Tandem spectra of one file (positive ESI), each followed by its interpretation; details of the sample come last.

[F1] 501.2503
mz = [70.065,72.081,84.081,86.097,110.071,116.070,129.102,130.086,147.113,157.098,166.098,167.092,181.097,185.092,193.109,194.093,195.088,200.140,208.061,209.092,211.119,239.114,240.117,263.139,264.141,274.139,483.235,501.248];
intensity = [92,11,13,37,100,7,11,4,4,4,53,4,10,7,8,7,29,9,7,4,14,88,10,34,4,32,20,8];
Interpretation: Low-mass fragments fit 116.070 C5H10NO2+, 110.071 C5H8N3+, 86.097 C5H12N+, 84.081 C5H10N+, 72.081 C4H10N+, 70.065 C4H8N+. Possible markers: 110.071 (histidine immonium), 86.097 (leucine or isoleucine immonium), 70.065 (proline immonium). RT 1.6 min.

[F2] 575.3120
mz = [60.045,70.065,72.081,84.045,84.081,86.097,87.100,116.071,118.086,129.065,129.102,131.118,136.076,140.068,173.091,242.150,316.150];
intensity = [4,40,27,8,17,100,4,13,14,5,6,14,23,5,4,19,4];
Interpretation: Low-mass fragments fit 136.076 C8H10NO+, 131.118 C6H15N2O+, 129.102 C6H13N2O+, 118.086 C5H12NO2+, 116.071 C5H10NO2+, 86.097 C5H12N+, 84.081 C5H10N+, 84.045 C4H6NO+, 72.081 C4H10N+, 70.065 C4H8N+. Possible markers: 136.076 (tyrosine immonium), 86.097 (leucine or isoleucine immonium), 84.081 (lysine or pipecolate immonium). RT 1.7 min.

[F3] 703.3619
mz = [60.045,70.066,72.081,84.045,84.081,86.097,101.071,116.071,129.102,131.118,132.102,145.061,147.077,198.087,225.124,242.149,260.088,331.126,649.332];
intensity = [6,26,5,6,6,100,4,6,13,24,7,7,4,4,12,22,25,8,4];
ann = ["C2H6NO+","C4H8N+","C4H10N+","C4H6NO+","C5H10N+","C5H12N+","C4H9N2O+","C5H10NO2+","C6H13N2O+","C6H15N2O+","C6H14NO2+","C5H9N2O3+","C5H11N2O3+","C8H12N3O3+","C11H17N2O3+","C11H20N3O3+","","","C29H45N8O9+ (loss of 3 H2O)"]
Interpretation: Likely formula C29H50N8O12 ([M+H]+, ion C29H51N8O12+). Confidence 0.88. RT 1.9 min.

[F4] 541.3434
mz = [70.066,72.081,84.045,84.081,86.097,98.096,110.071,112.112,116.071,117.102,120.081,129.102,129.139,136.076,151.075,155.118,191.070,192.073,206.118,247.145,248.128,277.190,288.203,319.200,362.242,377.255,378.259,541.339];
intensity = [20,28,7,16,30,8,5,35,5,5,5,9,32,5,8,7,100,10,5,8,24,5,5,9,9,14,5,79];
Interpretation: Low-mass fragments fit 155.118 C8H15N2O+, 136.076 C8H10NO+, 129.139 C7H17N2+, 129.102 C6H13N2O+, 116.071 C5H10NO2+, 112.112 C7H14N+, 110.071 C5H8N3+, 98.096 C6H12N+, 86.097 C5H12N+, 84.081 C5H10N+, 84.045 C4H6NO+, 72.081 C4H10N+, 70.066 C4H8N+. Possible markers: 86.097 (leucine or isoleucine immonium), 84.081 (lysine or pipecolate immonium), 70.066 (proline immonium). RT 2.0 min.

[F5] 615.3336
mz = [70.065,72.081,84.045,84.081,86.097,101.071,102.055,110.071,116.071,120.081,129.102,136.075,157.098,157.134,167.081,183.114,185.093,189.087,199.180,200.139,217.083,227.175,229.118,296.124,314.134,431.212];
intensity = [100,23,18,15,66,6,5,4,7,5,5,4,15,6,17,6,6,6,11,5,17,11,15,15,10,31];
ann = ["C4H8N+","C4H10N+","C4H6NO+","C5H10N+","C5H12N+","C4H9N2O+","C4H8NO2+","C5H8N3+","C5H10NO2+","C8H10N+","C6H13N2O+","C8H10NO+","C7H13N2O2+","C8H17N2O+","C8H11N2O2+","C9H15N2O2+","C8H13N2O3+","C7H13N2O4+","C11H23N2O+","C9H18N3O2+","","C12H23N2O2+","C10H17N2O4+","C13H18N3O5+","C13H20N3O6+","C18H31N4O8+"]
Interpretation: Likely formula C27H46N6O10 ([M+H]+, ion C27H47N6O10+). Likely class: Polypeptides. Confidence 0.90. RT 2.1 min.

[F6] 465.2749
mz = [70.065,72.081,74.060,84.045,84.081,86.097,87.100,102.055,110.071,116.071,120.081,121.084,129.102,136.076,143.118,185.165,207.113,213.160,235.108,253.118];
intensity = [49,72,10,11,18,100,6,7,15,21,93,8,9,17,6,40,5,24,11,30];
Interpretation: Ranked ion formulas (unconfirmed): C28H37N2O4+ 0.56. If right, neutral C28H36N2O4, [M+H]+. If C28H37N2O4+: fragments: 253.118 C12H17N2O4+, 235.108 C12H15N2O3+, 213.160 C11H21N2O2+, 207.113 C11H15N2O2+, 185.165 C10H21N2O+, 143.118 C7H15N2O+, 136.076 C8H10NO+, 129.102 C6H13N2O+, 120.081 C8H10N+, 116.071 C5H10NO2+, 102.055 C4H8NO2+, 86.097 C5H12N+, 84.081 C5H10N+, 84.045 C4H6NO+, 74.060 C3H8NO+, 72.081 C4H10N+, 70.065 C4H8N+. RT 2.4 min.

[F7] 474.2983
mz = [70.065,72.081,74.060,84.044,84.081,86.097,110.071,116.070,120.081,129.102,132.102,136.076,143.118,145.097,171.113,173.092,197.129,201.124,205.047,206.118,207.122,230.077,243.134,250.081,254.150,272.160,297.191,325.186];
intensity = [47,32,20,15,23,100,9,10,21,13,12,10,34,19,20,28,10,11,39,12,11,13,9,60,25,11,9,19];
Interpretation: Low-mass fragments fit 173.092 C7H13N2O3+, 171.113 C8H15N2O2+, 145.097 C6H13N2O2+, 143.118 C7H15N2O+, 136.076 C8H10NO+, 132.102 C6H14NO2+, 120.081 C8H10N+, 116.070 C5H10NO2+, 86.097 C5H12N+, 84.081 C5H10N+, 84.044 C4H6NO+, 74.060 C3H8NO+, 72.081 C4H10N+, 70.065 C4H8N+. Possible markers: 120.081 (phenylalanine immonium), 86.097 (leucine or isoleucine immonium), 84.081 (lysine or pipecolate immonium). RT 2.4 min.

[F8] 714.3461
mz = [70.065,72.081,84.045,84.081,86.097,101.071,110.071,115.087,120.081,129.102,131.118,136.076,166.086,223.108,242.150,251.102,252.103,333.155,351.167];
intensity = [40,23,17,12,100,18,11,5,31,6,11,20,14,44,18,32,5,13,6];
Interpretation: Low-mass fragments fit 136.076 C8H10NO+, 129.102 C6H13N2O+, 120.081 C8H10N+, 110.071 C5H8N3+, 101.071 C4H9N2O+, 86.097 C5H12N+, 84.081 C5H10N+, 84.045 C4H6NO+, 72.081 C4H10N+, 70.065 C4H8N+. Possible markers: 136.076 (tyrosine immonium), 120.081 (phenylalanine immonium), 86.097 (leucine or isoleucine immonium). RT 2.7 min.

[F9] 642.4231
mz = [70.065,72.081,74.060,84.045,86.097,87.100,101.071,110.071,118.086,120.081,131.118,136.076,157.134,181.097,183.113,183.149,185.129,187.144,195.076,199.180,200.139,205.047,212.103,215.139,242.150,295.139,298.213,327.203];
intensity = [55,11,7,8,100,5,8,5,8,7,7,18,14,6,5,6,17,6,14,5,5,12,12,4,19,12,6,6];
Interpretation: Low-mass fragments fit 157.134 C8H17N2O+, 136.076 C8H10NO+, 131.118 C6H15N2O+, 120.081 C8H10N+, 118.086 C5H12NO2+, 101.071 C4H9N2O+, 86.097 C5H12N+, 84.045 C4H6NO+, 74.060 C3H8NO+, 72.081 C4H10N+, 70.065 C4H8N+. Possible markers: 136.076 (tyrosine immonium), 86.097 (leucine or isoleucine immonium), 70.065 (proline immonium). RT 2.7 min.

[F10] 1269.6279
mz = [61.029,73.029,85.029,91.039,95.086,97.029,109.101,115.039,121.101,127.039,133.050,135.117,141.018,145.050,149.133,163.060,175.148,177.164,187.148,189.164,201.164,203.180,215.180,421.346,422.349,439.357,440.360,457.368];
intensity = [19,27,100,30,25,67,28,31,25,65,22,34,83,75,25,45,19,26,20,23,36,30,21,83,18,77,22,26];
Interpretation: Low-mass fragments fit 149.133 C11H17+, 135.117 C10H15+, 127.039 C6H7O3+, 121.101 C9H13+, 115.039 C5H7O3+, 109.101 C8H13+, 97.029 C5H5O2+, 95.086 C7H11+, 91.039 C3H7O3+, 85.029 C4H5O2+, 73.029 C3H5O2+, 61.029 C2H5O2+. RT 2.8 min.

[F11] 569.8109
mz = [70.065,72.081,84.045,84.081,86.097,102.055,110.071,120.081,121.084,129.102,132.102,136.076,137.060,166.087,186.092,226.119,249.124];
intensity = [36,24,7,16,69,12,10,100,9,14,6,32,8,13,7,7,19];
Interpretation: Low-mass fragments fit 136.076 C8H10NO+, 132.102 C6H14NO2+, 120.081 C8H10N+, 102.055 C4H8NO2+, 86.097 C5H12N+, 84.081 C5H10N+, 84.045 C4H6NO+, 72.081 C4H10N+, 70.065 C4H8N+. Possible markers: 136.076 (tyrosine immonium), 120.081 (phenylalanine immonium), 86.097 (leucine or isoleucine immonium). RT 2.9 min.

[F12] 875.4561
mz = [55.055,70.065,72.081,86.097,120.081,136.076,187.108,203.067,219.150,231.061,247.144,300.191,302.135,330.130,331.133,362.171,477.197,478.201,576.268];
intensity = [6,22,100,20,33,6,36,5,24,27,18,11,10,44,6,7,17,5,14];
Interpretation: Low-mass fragments fit 136.076 C8H10NO+, 120.081 C8H10N+, 86.097 C5H12N+, 72.081 C4H10N+, 70.065 C4H8N+, 55.055 C4H7+. Possible markers: 120.081 (phenylalanine immonium), 86.097 (leucine or isoleucine immonium), 70.065 (proline immonium). RT 3.0 min.

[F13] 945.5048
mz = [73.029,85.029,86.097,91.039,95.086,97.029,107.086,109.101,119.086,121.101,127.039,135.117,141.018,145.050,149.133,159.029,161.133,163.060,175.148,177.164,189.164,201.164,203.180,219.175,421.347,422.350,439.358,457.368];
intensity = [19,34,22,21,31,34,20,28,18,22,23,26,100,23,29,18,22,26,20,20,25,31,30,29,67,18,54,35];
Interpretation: Low-mass fragments fit 161.133 C12H17+, 149.133 C11H17+, 135.117 C10H15+, 127.039 C6H7O3+, 121.101 C9H13+, 119.086 C9H11+, 109.101 C8H13+, 107.086 C8H11+, 97.029 C5H5O2+, 95.086 C7H11+, 91.039 C3H7O3+, 86.097 C5H12N+, 85.029 C4H5O2+, 73.029 C3H5O2+. Possible markers: 86.097 (leucine or isoleucine immonium). RT 3.0 min.

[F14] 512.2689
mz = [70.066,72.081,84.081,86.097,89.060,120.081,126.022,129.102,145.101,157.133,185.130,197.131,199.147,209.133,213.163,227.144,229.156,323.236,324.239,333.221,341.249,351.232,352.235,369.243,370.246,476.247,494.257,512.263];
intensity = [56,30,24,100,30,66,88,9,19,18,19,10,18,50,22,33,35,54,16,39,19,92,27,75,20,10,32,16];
ann = ["C4H8N+","C4H10N+","C5H10N+","C5H12N+","","C8H10N+","C2H8NO3S+","","C11H13+","","","","C15H19+","C16H17+","C16H21+","C16H19O+","","C23H31O+","","C24H29O+","C23H33O2+","C24H31O2+","","C24H33O3+","","C26H38NO5S+ (loss of 2 H2O)","C26H40NO6S+ (loss of H2O)","precursor"]
Interpretation: Best ion formula, uncertain: C26H42NO7S+. Likely class: Steroids and steroid derivatives. Confidence 0.69. RT 3.0 min.

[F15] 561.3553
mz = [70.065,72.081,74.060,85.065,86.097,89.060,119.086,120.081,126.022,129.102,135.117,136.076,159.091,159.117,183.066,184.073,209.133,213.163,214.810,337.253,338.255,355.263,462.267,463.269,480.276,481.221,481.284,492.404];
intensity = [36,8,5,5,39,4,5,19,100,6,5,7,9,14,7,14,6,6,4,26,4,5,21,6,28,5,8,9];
ann = ["C4H8N+","C4H10N+","C3H8NO+","C5H9O+","C5H12N+","","C9H11+","C8H10N+","C2H8NO3S+","C6H13N2O+","C10H15+","C8H10NO+","C10H11N2+","C12H15+","C9H11O4+","C9H12O4+•","","C16H21+","","C16H37N2O3S+","","","C26H40NO4S+ (loss of C2H13NO3)","","C26H42NO5S+ (loss of C2H11NO2)","","",""]
Interpretation: Best ion formula, uncertain: C28H53N2O7S+. Likely class: Steroids and steroid derivatives. Confidence 0.68. RT 3.2 min.
Structure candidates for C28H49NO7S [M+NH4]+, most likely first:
10% CCC1C(O)C2C3CCC(C(C)CCC(=O)NCCS(=O)(=O)O)C3(C)CC(O)C2C2(C)CCC(O)CC12
6% COC1(OC)CCC2(C)C(CC(O)C3C2CCC2(C)C(C(C)CCC(=O)NCCS(=O)(=O)O)CCC32)C1 (in silico)
84% something else

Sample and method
Species: Mus musculus
Instrument: Q Exactive
Study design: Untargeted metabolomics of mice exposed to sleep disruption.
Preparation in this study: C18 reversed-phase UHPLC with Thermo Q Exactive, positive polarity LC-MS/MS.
Strain: C57BL/6N
Method: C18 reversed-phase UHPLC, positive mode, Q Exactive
Treatment: sleep disruption (group not specified)
Title: ONR MouseStudy
